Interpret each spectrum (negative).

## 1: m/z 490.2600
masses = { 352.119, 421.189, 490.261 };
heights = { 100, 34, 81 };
annotation = ["C20H18NO5-", "C25H27NO5-•", "precursor"]
Best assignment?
Tentative composition C30H36NO5-. Confidence 0.81.

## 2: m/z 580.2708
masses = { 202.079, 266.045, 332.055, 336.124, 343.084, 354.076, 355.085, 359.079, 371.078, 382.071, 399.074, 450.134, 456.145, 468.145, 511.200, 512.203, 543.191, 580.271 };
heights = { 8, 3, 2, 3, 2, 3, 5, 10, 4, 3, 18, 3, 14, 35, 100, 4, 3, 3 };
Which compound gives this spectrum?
Candidate ion formulas, none certain: C36H38NO6- (82% of fragment height). Top candidate: [M-H]- of C36H39NO6. If C36H38NO6-: main product ions: 468.145 C28H22NO6-, 456.145 C27H22NO6-.

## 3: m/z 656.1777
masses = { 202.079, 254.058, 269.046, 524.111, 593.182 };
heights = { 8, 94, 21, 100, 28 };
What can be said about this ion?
Candidate ion formulas, none certain: C35H30NO12- (100% of fragment height). Top candidate: [M-H]- of C35H31NO12.

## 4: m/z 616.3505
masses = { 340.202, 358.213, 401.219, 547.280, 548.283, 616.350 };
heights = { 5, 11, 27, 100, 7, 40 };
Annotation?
Unknown.

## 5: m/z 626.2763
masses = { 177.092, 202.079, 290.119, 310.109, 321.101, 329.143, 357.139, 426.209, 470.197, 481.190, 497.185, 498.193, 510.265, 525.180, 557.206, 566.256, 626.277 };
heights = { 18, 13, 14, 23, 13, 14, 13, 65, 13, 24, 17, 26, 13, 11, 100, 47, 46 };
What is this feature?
Mass differences fit C2H4O2 to 566.256. Candidate ion formulas, none certain: C37H40NO8- (95% of fragment height). Top candidate: [M-H]- of C37H41NO8. If C37H40NO8-: fragment formulas: 566.256 C35H36NO6-, 510.265 C33H36NO4-, 498.193 C30H28NO6-, 470.197 C29H28NO5-, 426.209 C28H28NO3-, 310.109 C18H16NO4-, 290.119 C19H16NO2-, 177.092 C11H13O2-.

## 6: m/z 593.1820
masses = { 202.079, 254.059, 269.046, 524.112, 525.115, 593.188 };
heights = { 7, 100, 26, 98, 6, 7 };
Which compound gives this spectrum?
Candidate ion formulas, none certain: C35H29O9- (92% of fragment height). Top candidate: [M-H]- of C35H30O9.

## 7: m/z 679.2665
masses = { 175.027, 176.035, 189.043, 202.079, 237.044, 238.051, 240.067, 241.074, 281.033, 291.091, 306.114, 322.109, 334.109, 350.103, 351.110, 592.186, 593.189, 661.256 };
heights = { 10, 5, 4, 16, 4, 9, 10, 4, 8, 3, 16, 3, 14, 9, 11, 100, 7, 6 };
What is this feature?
Candidate ion formulas, none certain: C39H39N2O9- (89% of fragment height). Top candidate: [M-H]- of C39H40N2O9. If C39H39N2O9-: main product ions: 661.256 C39H37N2O8-, 350.103 C20H16NO5-, 334.109 C20H16NO4-, 306.114 C19H16NO3-, 240.067 C14H10NO3-, 238.051 C14H8NO3-, 176.035 C9H6NO3-.

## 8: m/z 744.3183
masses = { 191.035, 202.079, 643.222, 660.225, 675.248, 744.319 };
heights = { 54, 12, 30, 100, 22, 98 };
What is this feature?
Candidate ion formulas, none certain: C45H46NO9- (100% of fragment height). Top candidate: [M-H]- of C45H47NO9. If C45H46NO9-: fragment formulas: 660.225 C39H34NO9-, 191.035 C10H7O4-.

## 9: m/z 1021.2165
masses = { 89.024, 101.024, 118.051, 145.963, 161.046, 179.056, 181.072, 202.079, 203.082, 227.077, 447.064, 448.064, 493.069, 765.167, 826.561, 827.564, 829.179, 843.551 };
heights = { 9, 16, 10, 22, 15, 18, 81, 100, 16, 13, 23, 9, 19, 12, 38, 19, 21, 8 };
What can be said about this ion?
Low-mass fragments fit 161.046 C6H9O5-, 118.051 C4H8NO3-, 101.024 C4H5O3-, 89.024 C3H5O3-.

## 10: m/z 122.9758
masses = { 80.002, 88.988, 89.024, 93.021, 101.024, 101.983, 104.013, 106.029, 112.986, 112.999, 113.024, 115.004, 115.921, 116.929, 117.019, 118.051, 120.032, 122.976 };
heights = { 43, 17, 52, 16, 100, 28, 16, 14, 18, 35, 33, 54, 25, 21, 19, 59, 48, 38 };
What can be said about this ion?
Ion formula C2H3O4S-; adduct and structure open. A better scan would help confirm this. Some main peaks are unassigned, so the spectrum may be mixed.

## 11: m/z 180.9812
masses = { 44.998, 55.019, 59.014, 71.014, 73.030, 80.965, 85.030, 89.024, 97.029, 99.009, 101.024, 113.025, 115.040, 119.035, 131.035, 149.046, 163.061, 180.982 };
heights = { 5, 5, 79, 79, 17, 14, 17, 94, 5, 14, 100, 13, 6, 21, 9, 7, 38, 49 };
annotation = ["CHO2-", "C3H3O-", "C2H3O2-", "C3H3O2-", "C3H5O2-", "HO3S-", "C4H5O2- loss of O4S", "C3H5O3- loss of CO3S", "", "C4H3O3- loss of H2O3S", "C4H5O3- loss of SO3", "", "", "", "", "", "", "precursor"]
Annotation?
C4H5O6S-; most likely C4H6O6S as [M-H]-. No structure assigned. Confidence 0.86.
Ranked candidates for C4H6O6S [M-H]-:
  4-oxo-4-sulfobutanoic acid, O=C(O)CCC(=O)S(=O)(=O)O, p=0.18
  2-oxo-4-sulfobutanoic acid, O=C(O)C(=O)CCS(=O)(=O)O (in silico), p=0.04
  other, p=0.78

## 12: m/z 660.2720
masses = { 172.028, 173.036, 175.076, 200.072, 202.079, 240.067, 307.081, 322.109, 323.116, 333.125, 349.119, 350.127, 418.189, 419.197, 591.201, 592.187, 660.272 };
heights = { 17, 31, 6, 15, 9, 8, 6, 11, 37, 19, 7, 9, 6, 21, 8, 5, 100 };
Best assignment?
Candidate ion formulas, none certain: C39H38N3O7- (96% of fragment height).

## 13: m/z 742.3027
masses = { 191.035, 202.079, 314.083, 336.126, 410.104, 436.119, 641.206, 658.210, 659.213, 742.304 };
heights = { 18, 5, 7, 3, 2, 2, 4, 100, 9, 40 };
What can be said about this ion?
Candidate ion formulas, none certain: C45H44NO9- (83% of fragment height). Top candidate: [M-H]- of C45H45NO9. If C45H44NO9-: assigned ions: 658.210 C39H32NO9-, 314.083 C20H12NO3-, 191.035 C10H7O4-.

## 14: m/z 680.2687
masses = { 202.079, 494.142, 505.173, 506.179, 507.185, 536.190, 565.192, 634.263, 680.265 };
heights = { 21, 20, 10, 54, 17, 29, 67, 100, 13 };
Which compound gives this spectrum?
Mass differences fit CH2O2 to 634.263. Candidate ion formulas, none certain: C29H47NO15P- (100% of fragment height). If C29H47NO15P-: assigned ions: 634.263 C28H45NO13P-, 536.190 C22H35NO12P-, 506.179 C21H33NO11P-.

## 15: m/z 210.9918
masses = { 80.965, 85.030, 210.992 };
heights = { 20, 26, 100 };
annotation = ["HO3S-", "C4H5O2-", "precursor"]
Best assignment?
C5H7O7S-; most likely C5H8O7S as [M-H]-. No structure assigned. Confidence 0.99.
Ranked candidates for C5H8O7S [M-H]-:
  3-sulfopentanedioic acid, O=C(O)CC(CC(=O)O)S(=O)(=O)O, p=0.09
  2-methyl-2-sulfobutanedioic acid, CC(CC(=O)O)(C(=O)O)S(=O)(=O)O, p=0.05
  2-(sulfomethyl)butanedioic acid, O=C(O)CC(CS(=O)(=O)O)C(=O)O, p=0.04
  other, p=0.82

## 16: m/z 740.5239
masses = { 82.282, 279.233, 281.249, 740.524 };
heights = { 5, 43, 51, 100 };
annotation = ["", "C18H31O2-", "C18H33O2-", "precursor"]
What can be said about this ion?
C41H75NO8P-; most likely C41H76NO8P as [M-H]-. No structure assigned. Class: Glycerophospholipids. Confidence 0.99.

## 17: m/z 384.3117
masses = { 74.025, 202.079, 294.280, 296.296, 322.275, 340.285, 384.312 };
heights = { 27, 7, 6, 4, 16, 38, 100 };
annotation = ["C2H4NO2-", "", "C19H36NO- loss of C3H6O3", "C19H38NO- loss of C3H4O3", "C20H36NO2- loss of C2H6O2", "C20H38NO3- loss of C2H4O", "precursor"]
Best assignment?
Likely 3-hydroxy-2-(octadecanoylamino)butanoic acid, CCCCCCCCCCCCCCCCCC(=O)NC(C(=O)O)C(C)O or a close isomer (C22H43NO4, [M-H]-). Confidence 0.83.
Ranked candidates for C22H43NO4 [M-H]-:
  3-hydroxy-2-(octadecanoylamino)butanoic acid, CCCCCCCCCCCCCCCCCC(=O)NC(C(=O)O)C(C)O, p=0.83
  other, p=0.17

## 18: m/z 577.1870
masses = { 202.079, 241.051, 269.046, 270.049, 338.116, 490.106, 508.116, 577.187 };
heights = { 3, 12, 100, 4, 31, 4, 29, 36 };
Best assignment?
Candidate ion formulas, none certain: C35H29O8- (93% of fragment height). Top candidate: [M-H]- of C35H30O8. If C35H29O8-: assigned ions: 269.046 C15H9O5-, 241.051 C14H9O4-.

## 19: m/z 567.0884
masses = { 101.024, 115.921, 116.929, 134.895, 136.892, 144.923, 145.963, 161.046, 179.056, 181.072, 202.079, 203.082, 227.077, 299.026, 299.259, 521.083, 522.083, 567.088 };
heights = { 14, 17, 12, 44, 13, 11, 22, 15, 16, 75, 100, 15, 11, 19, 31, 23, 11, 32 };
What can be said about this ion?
Mass differences fit CH2O2 to 521.083. Low-mass fragments fit 161.046 C6H9O5-, 101.024 C4H5O3-.

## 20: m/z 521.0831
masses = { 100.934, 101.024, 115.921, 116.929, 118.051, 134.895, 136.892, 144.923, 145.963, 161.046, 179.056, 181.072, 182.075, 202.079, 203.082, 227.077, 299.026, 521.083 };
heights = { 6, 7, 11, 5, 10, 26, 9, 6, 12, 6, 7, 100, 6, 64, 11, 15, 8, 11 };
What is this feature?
Low-mass fragments fit 161.046 C6H9O5-, 118.051 C4H8NO3-, 101.024 C4H5O3-.

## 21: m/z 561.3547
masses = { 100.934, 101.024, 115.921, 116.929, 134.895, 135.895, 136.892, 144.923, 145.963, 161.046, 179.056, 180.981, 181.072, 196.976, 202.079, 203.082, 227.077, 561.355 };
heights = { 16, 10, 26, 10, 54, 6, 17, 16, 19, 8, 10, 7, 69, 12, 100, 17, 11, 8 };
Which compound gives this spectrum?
Low-mass fragments fit 161.046 C6H9O5-, 101.024 C4H5O3-.

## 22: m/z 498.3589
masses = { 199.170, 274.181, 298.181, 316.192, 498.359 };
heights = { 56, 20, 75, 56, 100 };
annotation = ["C12H23O2-", "C17H24NO2-", "C19H24NO2-", "C19H26NO3-", "precursor"]
Annotation?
Tentative composition C31H48NO4-. Confidence 0.86.

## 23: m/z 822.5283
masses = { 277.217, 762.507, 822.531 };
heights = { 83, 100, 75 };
annotation = ["C18H29O2-", "C43H73NO8P- loss of C2H4O2", "precursor"]
Which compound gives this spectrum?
C45H77NO10P-; most likely C44H76NO8P as [M+HCOO]-. No structure assigned. Class: Glycerophospholipids. Confidence 0.98.

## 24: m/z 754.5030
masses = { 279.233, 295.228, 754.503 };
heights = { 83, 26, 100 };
annotation = ["C18H31O2-", "C18H31O3-", "precursor"]
Best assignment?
Likely the lipid PE 36:4;O (C41H74NO9P, [M-H]-). Confidence 0.88.

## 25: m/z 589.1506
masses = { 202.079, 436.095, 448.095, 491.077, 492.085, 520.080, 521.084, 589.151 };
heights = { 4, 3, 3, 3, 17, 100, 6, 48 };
annotation = ["", "", "", "", "C29H16O8-•", "C30H16O9-•", "", "precursor"]
Annotation?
C35H25O9-; most likely C35H26O9 as [M-H]-. No structure assigned. Confidence 0.78.
